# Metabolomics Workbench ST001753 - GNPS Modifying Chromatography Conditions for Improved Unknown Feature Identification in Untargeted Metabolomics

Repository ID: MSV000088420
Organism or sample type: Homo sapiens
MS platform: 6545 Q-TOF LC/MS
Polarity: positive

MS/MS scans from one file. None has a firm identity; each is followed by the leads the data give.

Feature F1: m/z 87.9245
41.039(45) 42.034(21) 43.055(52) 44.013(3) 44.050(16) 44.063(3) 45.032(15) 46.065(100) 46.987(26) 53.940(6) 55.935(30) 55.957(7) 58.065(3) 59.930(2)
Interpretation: Unassigned.

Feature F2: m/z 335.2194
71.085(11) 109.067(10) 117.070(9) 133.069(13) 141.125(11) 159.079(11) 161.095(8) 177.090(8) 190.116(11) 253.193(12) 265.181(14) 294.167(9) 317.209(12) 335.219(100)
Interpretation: Mass differences fit H2O to 317.209. Fragments with one fitting formula: 71.085 C5H11+.

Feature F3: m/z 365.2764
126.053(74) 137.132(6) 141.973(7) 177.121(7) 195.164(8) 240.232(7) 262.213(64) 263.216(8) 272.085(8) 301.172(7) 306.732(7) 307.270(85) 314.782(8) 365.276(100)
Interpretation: Fragments: 307.270 C17H36N2NaO+, 262.213 C15H29NNaO+, 126.053 C4H9NNaO2+. Tentatively Lauramidopropyl betaine, CCCCCCCCCCCC(=O)NCCC[N+](C)(C)CC(=O)[O-] or a related isomer (C19H38N2O3, [M+Na]+). Confidence 0.56.
Possible structures for C19H38N2O3 [M+Na]+ (probability): Lauramidopropyl betaine, CCCCCCCCCCCC(=O)NCCC[N+](C)(C)CC(=O)[O-] 0.56; something else 0.44

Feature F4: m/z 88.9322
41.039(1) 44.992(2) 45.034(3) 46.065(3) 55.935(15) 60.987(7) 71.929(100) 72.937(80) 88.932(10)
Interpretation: Likely inorganic or metal-containing ion. Confidence 0.80.

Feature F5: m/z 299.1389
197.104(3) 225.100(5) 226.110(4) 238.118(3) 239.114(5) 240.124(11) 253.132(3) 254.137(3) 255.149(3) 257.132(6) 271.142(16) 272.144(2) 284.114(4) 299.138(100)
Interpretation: Mass differences fit CO to 271.142, CO2 to 255.149, CH2O2 to 253.132. Fragments: 271.142 C16H19N2O2+, 255.149 C16H19N2O+, 253.132 C16H17N2O+. Ion C17H19N2O3+, likely [M+H]+ of C17H18N2O3; structure open. Confidence 0.76.

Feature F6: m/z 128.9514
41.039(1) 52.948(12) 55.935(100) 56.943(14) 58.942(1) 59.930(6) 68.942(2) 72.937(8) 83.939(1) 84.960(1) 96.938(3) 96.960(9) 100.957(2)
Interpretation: Likely inorganic or metal-containing ion. Confidence 0.80.

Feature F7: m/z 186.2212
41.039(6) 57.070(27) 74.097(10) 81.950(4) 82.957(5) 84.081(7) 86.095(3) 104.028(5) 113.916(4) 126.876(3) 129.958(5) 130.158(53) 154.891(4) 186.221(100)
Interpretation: Mass differences fit C4H8 to 130.158. Tentative composition C12H28N+. This spectrum alone may not be enough to confirm it. Confidence 0.56.

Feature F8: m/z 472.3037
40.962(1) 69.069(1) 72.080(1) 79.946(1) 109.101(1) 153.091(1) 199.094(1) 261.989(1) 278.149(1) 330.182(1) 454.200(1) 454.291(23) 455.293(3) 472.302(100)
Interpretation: Mass differences fit H2O to 454.291. Assigned ions: 454.291 C26H41NNaO4+, 69.069 C5H9+. Tentative composition C26H43NNaO5+. Confidence 0.65.

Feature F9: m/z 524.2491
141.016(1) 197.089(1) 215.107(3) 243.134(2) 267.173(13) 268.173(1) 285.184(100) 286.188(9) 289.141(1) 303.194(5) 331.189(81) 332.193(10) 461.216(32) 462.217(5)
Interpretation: Assigned ions: 331.189 C20H27O4+, 285.184 C19H25O2+. Ion C26H38NO10+, likely [M+NH4]+ of C26H34O10; structure open. Likely class: Prenol lipids. Confidence 0.88.

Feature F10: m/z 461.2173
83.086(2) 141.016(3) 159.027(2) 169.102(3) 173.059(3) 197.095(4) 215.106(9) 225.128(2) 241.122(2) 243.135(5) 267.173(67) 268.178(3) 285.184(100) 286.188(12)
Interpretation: Mass differences fit C6H8O6 to 285.184. Fragments: 285.184 C19H25O2+, 267.173 C19H23O+, 215.106 C14H15O2+, 197.095 C14H13O+. Ion C25H33O8+, likely [M+H]+ of C25H32O8; structure open. Confidence 0.86.

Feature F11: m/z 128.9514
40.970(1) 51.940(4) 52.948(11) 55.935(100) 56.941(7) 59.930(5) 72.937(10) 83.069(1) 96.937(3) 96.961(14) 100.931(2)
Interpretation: Likely inorganic or metal-containing ion. Confidence 0.80.

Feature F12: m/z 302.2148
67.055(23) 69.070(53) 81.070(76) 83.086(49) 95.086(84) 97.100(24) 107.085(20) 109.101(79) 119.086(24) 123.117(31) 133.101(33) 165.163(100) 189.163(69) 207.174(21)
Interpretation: Fragment formulas: 165.163 C12H21+, 109.101 C8H13+, 95.086 C7H11+, 81.070 C6H9+. Tentative composition C16H32NO2S+. Confidence 0.81.

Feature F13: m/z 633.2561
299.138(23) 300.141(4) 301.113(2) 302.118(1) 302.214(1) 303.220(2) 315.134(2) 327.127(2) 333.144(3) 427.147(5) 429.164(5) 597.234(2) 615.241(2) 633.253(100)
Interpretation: Main product ions: 429.164 C22H25N2O7+, 427.147 C17H23N4O9+, 333.144 C17H21N2O5+, 299.138 C17H19N2O3+. Tentative composition C33H37N4O9+. Confidence 0.63.

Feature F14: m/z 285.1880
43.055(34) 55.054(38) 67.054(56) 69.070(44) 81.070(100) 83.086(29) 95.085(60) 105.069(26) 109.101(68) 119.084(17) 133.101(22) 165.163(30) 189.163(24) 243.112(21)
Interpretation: Fragments with one fitting formula: 109.101 C8H13+, 95.085 C7H11+, 83.086 C6H11+, 81.070 C6H9+, 69.070 C5H9+, 67.054 C5H7+, 55.054 C4H7+, 43.055 C3H7+. Tentative formulas, best first: C16H29O2S+ (score 0.13, explains 80%).

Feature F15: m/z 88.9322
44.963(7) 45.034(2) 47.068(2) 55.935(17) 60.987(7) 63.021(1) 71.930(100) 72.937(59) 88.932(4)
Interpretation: Likely inorganic or metal-containing ion. Confidence 0.80.

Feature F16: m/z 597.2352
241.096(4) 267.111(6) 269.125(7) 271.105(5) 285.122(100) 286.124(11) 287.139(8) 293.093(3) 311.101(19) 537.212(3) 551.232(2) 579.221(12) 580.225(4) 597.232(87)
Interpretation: Fragments: 579.221 C33H31N4O6+, 311.101 C17H15N2O4+, 287.139 C16H19N2O3+, 285.122 C16H17N2O3+. Ion C33H33N4O7+, likely [M+H]+ of C33H32N4O7; structure open. Confidence 0.81.

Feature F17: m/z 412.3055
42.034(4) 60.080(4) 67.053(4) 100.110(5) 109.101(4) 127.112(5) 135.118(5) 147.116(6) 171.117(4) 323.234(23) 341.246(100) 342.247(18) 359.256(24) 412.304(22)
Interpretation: [M+NH4]+ of C23H38O5; best candidate, uncertain: Norcholic acid, CC(CC(=O)O)C1CCC2C3C(O)CC4CC(O)CCC4(C)C3CC(O)C12C. Likely class: Steroids and steroid derivatives. Confidence 0.59.
Possible structures for C23H38O5 [M+NH4]+ (probability): Norcholic acid, CC(CC(=O)O)C1CCC2C3C(O)CC4CC(O)CCC4(C)C3CC(O)C12C 0.59; Noravicholic acid, CC(CC(=O)O)C1C(O)CC2C3C(O)CC4CC(O)CCC4(C)C3CCC21C 0.08; CC(CCC(=O)O)C1CCC2C1C(O)CC1C2C(O)CC2CC(O)CCC21C 0.05; CC12CCC(O)CC1CC(O)C1C2CC(O)C2(C)C(CCCC(=O)O)CCC12 0.03; CC(CCC(=O)O)C1CCC2C3C(O)CC4CC(O)CCC4C3CC(O)C12C 0.03; something else 0.22

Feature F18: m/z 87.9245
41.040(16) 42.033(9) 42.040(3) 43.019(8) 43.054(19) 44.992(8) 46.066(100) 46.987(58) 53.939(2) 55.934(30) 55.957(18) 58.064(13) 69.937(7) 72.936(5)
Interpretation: Unknown.

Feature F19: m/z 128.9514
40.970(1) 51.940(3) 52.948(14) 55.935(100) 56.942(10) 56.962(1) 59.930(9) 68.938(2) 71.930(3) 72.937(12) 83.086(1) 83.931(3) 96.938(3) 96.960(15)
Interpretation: Likely inorganic or metal-containing ion. Confidence 0.80.

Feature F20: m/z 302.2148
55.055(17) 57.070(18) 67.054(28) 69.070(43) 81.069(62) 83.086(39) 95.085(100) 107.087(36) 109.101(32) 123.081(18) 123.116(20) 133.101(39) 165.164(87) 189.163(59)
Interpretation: Fragments: 189.163 C14H21+, 165.164 C12H21+, 95.085 C7H11+, 81.069 C6H9+. Tentative composition C16H32NO2S+. Confidence 0.81.

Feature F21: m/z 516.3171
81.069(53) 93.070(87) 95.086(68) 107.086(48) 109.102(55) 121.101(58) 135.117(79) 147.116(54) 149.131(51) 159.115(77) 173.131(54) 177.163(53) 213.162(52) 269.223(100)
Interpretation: Peaks explained: 135.117 C10H15+, 93.070 C7H9+. Ion C26H46NO9+, likely [M+NH4]+ of C26H42O9; structure open. Confidence 0.97.

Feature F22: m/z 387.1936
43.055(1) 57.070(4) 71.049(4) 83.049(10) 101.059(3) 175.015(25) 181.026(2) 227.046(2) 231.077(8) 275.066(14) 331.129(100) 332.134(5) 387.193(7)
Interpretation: Fragments with one fitting formula: 83.049 C5H7O+. Tentative formulas, best first: C19H32O6P+ (score 0.17, explains 88%).

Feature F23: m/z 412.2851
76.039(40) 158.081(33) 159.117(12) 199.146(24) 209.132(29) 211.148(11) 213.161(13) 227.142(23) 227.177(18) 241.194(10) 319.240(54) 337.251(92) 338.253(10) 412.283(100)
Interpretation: Mass differences fit C2H5NO2 to 337.251. Fragments: 337.251 C24H33O+, 319.240 C24H31+. Ion C26H38NO3+, likely [M+H-2H2O]+ of C26H41NO5; structure open. Likely class: Steroids and steroid derivatives. Confidence 0.89.

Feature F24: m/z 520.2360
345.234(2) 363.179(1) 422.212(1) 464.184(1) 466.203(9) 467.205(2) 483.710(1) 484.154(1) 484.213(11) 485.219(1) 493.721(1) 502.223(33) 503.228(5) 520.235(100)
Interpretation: Mass differences fit H2O to 502.223, 2 H2O to 484.213, 3 H2O to 466.203.

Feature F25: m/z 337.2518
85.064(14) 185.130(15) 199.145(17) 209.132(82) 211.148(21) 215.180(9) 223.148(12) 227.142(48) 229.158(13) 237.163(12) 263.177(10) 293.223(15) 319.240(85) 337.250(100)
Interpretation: Mass differences fit H2O to 319.240. Tentative formulas, best first: C24H33O+ (score 0.95, explains 56%). Assuming C24H33O+: main product ions: 319.240 C24H31+, 209.132 C16H17+.

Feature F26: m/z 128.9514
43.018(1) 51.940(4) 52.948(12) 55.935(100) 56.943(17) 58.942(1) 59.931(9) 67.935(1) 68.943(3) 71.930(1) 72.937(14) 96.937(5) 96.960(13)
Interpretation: Likely inorganic or metal-containing ion. Confidence 0.80.

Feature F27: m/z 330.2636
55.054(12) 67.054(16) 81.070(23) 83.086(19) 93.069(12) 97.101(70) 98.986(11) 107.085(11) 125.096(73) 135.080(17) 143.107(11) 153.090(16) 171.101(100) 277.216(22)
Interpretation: Main product ions: 171.101 C9H15O3+, 125.096 C8H13O+, 97.101 C7H13+. Ion C18H36NO4+, likely [M+NH4]+ of C18H32O4; structure open. Confidence 0.83.
Possible structures for C18H32O4 [M+NH4]+ (probability): 9-[(Z)-non-2-enoxy]-9-oxononanoic acid, CCCCCCC=CCOC(=O)CCCCCCCC(=O)O 0.39; something else 0.61

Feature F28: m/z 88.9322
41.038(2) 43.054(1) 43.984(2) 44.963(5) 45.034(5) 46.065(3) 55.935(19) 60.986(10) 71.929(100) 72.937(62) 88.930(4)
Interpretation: Likely inorganic or metal-containing ion. Confidence 0.80.

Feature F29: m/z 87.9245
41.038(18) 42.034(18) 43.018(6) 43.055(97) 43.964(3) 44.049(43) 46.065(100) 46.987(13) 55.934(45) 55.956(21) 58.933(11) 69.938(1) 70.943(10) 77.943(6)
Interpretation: Unknown.
